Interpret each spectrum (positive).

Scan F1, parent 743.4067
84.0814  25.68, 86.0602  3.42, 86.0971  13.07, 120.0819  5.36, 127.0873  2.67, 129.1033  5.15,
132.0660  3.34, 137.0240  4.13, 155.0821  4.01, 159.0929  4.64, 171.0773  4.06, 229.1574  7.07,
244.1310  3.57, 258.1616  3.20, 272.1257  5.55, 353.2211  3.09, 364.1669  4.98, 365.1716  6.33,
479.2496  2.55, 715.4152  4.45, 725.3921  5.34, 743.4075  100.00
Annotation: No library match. No formula scored well. Low-mass fragments fit 155.0821 C7H11N2O2+, 132.0660 C5H10NO3+, 86.0971 C5H12N+, 86.0602 C4H8NO+, 84.0814 C5H10N+. Possible markers: 86.0971 (leucine or isoleucine immonium), 84.0814 (lysine or pipecolate immonium). RT = 6.1 min

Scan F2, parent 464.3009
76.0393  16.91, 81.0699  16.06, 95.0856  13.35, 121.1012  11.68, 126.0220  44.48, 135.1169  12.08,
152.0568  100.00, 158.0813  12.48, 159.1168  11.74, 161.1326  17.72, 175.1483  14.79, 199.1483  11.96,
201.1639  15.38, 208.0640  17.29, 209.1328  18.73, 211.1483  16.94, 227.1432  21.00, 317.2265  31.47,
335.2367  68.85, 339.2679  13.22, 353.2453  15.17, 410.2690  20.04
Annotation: Tentative composition C26H42NO6+. A better scan would help confirm this. RT = 6.1 min.
Annotated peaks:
  m/z 76.0393 C2H6NO2+
  m/z 81.0699 C6H9+
  m/z 95.0856 C7H11+
  m/z 121.1012 C9H13+
  m/z 135.1169 C10H15+
  m/z 158.0813 C7H12NO3+
  m/z 159.1168 C12H15+
  m/z 161.1326 C12H17+
  m/z 175.1483 C13H19+
  m/z 199.1483 C15H19+
  m/z 201.1639 C15H21+
  m/z 209.1328 C16H17+
  m/z 211.1483 C16H19+
  m/z 227.1432 C16H19O+
  m/z 317.2265 C24H29+
  m/z 335.2367 C24H31O+
  m/z 339.2679 C24H35O+
  m/z 410.2690 C26H36NO3+
Possible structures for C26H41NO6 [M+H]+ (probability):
  0.34 7-oxo-glycodeoxycholate, CC(CCC(=O)NCC(=O)O)C1CCC2C3C(=O)CC4CC(O)CCC4(C)C3CC(O)C12C
  0.66 something else

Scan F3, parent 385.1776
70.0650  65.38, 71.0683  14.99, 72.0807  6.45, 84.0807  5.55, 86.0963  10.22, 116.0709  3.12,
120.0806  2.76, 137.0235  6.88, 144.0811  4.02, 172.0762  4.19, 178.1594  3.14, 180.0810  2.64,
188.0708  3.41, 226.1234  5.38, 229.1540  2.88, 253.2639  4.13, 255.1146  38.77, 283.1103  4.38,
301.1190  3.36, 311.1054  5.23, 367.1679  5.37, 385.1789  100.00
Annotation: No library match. No formula scored well. Low-mass fragments fit 144.0811 C10H10N+, 86.0963 C5H12N+, 84.0807 C5H10N+, 72.0807 C4H10N+, 70.0650 C4H8N+. Possible markers: 86.0963 (leucine or isoleucine immonium), 70.0650 (proline immonium). RT = 6.1 min

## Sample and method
Organism: Burkholderia
MS platform: Orbitrap ID-X
Medium: 2S4G
Method: Orbitrap ID-X LC-MS/MS
Extract: butanol
Project: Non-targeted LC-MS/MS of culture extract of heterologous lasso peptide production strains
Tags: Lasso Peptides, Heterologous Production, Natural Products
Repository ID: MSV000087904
